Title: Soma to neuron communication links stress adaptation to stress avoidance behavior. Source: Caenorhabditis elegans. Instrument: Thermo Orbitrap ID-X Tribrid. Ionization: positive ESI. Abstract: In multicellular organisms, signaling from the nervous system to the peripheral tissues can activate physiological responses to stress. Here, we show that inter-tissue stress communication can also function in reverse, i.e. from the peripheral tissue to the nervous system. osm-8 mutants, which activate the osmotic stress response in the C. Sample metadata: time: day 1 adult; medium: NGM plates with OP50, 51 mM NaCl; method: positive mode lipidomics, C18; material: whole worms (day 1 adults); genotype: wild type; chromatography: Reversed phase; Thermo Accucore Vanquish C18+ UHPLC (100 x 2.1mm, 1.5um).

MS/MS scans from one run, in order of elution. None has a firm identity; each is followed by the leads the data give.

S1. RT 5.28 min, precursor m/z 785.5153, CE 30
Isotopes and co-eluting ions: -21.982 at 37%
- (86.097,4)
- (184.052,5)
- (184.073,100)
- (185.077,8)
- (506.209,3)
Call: Ion formula probably C42H75NO10P+. The selected precursor is its M+1 isotope peak. Estimated probability 0.89.

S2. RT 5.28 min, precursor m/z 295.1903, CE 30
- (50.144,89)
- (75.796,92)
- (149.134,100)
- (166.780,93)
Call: Ion formula probably C17H27O4+. A better scan would help confirm this. The spectrum may be mixed.

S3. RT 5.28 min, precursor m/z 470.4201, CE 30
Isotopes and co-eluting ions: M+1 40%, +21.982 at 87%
- (71.587,12)
- (73.526,11)
- (85.028,80) <C4H5O2+>
- (88.112,12) <C5H14N+>
- (96.769,10)
- (110.774,11)
- (255.566,12)
- (470.421,100) <C28H56NO4+ (precursor)>
Call: Composition C28H56NO4+; not identified further. Estimated probability 0.94.

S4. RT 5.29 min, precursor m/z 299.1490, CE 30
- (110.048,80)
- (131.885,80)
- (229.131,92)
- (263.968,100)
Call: Ion formula probably C15H23O6+. This ion alone may not settle the call. Much of the strong signal is not assigned to this ion. The spectrum may be mixed.

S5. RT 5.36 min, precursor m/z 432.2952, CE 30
- (59.060,27)
- (77.049,18)
- (88.112,94) <C5H14N+>
- (102.127,28) <C6H16N+>
- (123.080,19) <C8H11O+>
- (159.065,100) <C7H11O4+>
- (169.069,21)
- (350.414,20)
- (355.284,81) <C21H39O4+ (CH3NO3 lost)>
Call: Ion formula probably C22H42NO7+. A better scan would help confirm this. Estimated probability 0.71. The spectrum may be mixed.

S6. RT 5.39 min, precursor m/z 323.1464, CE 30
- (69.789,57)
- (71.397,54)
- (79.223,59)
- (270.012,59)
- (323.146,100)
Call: Ion formula probably C15H24NaO6+. This ion alone may not settle the call. Much of the strong signal is not assigned to this ion. The spectrum may be mixed.

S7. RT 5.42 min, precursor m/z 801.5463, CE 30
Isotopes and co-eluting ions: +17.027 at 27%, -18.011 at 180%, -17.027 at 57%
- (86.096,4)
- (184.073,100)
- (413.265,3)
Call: Ion formula probably C43H79NO10P+.

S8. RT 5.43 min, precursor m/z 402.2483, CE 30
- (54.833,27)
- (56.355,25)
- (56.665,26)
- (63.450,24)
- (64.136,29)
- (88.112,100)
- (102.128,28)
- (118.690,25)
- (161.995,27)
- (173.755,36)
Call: Ion formula probably C20H36NO7+. This ion alone may not settle the call. Much of the strong signal is not assigned to this ion. The spectrum may be mixed.

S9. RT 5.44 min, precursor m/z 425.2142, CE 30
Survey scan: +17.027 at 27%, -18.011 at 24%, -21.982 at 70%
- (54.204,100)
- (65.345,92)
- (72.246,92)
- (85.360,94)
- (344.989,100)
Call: Ion formula probably C20H34NaO8+. This ion alone may not settle the call. Much of the strong signal is not assigned to this ion.

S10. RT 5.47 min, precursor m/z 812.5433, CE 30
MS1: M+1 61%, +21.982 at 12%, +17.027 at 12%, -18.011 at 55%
- (86.096,5) <C5H12N+>
- (184.073,100) <C5H15NO4P+>
Call: Ion formula probably C44H79NO10P+. Estimated probability 0.70.

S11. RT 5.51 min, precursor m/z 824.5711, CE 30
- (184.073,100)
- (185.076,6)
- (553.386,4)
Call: Probably PC 38:6;O, C46H80NO9P, as [M+H]+. The selected precursor is its M+2 isotope peak. Estimated probability 0.75. The spectrum may be mixed.

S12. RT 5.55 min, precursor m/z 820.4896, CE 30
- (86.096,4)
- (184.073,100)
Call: Ion formula probably C43H76KNO9P+. The spectrum may be mixed.

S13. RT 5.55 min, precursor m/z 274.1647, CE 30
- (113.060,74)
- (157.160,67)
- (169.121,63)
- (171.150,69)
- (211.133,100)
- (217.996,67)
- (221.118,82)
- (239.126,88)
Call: Ion formula probably C13H24NO5+. A better scan would help confirm this. The spectrum may be mixed.

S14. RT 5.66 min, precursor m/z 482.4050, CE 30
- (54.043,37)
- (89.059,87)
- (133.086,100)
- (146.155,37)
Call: Ion C25H56NO7+, likely [M+NH4]+ of C25H52O7; structure open. Likely class: Organooxygen compounds. A better scan would help confirm this. Estimated probability 0.92. The spectrum may be mixed.
Structure candidates for C25H52O7 [M+NH4]+, most likely first: CCCCCCCCCCCCCOCCOCCOCCOCCOCCOCCO, p=30%; CCCCCCCCCCCC(C)OCCOCCOCCOCCOCCOCCO (in silico), p=4%; CC(C)CCCCCCCCCCOCCOCCOCCOCCOCCOCCO, p=3%; something else, p=63%

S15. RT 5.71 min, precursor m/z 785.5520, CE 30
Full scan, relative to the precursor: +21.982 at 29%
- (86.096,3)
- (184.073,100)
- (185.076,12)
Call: Ion formula probably C43H79NO9P+.

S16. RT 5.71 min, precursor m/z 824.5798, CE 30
- (184.073,100) <C5H15NO4P+>
- (185.077,4)
Call: Probably PC 38:5;O, C46H82NO9P, as [M+H]+. Estimated probability 0.72. The spectrum may be mixed.

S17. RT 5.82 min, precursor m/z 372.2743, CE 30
- (59.060,34)
- (88.112,100) <C5H14N+>
- (101.059,28) <C5H9O2+>
- (102.128,36) <C6H16N+>
- (111.044,39) <C6H7O2+>
- (129.054,41) <C6H9O3+>
- (205.883,31)
Call: Ion formula probably C20H38NO5+. A better scan would help confirm this. Estimated probability 0.86. The spectrum may be mixed.

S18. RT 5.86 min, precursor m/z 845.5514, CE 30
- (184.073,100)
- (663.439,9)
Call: A weak lead: PC 40:9;O, C48H78NO9P, [M+H]+. The selected precursor is its M+1 isotope peak. Estimated probability 0.64. The spectrum may be mixed.

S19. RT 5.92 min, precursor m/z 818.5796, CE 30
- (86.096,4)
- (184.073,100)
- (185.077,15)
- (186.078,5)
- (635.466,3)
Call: A weak lead: PC 36:3;O2, C44H82NO10P, [M+H]+. The selected precursor is its M+2 isotope peak. Estimated probability 0.64. The spectrum may be mixed.

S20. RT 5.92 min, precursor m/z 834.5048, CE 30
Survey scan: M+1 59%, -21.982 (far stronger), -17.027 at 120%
- (146.982,49)
- (184.073,78)
- (473.208,5)
- (629.456,5) <C42H61O4+>
- (651.293,3)
- (651.438,100)
- (652.442,9)
- (775.424,17)
- (834.513,9)
Call: Probably PC 36:5;O, C44H78NO9P, as [M+K]+. This ion alone may not settle the call. Estimated probability 0.88.

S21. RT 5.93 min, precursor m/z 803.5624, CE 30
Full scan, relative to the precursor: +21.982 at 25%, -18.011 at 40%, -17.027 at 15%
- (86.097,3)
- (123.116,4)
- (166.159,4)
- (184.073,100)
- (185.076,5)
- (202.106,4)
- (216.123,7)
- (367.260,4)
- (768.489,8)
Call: Composition C43H81NO10P+; not identified further. The selected precursor is its M+1 isotope peak. Estimated probability 0.92.

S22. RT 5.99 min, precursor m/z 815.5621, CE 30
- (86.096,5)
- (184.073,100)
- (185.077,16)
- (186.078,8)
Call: Ion formula probably C44H81NO10P+. The selected precursor is its M+1 isotope peak. Estimated probability 0.74. The spectrum may be mixed.

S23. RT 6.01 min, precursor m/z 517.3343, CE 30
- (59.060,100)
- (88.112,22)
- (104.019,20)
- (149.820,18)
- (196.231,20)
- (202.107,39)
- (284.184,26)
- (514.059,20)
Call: By mass alone: 88.112 C5H14N+, 59.060 C2H7N2+. Formula: undetermined. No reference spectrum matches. The spectrum may be mixed.

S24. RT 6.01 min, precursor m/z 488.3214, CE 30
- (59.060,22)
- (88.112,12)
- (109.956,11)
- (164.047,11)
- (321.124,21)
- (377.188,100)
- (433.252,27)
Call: By mass alone: 88.112 C5H14N+, 59.060 C2H7N2+. Formula: undetermined. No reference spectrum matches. The spectrum may be mixed.

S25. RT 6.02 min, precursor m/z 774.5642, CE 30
- (184.052,4)
- (184.073,100) <C5H15NO4P+>
- (185.077,3)
Call: Ion C42H81NO9P+, likely [M+H]+ of C42H80NO9P; structure open. Likely class: Glycerophospholipids. Estimated probability 0.85. The spectrum may be mixed.
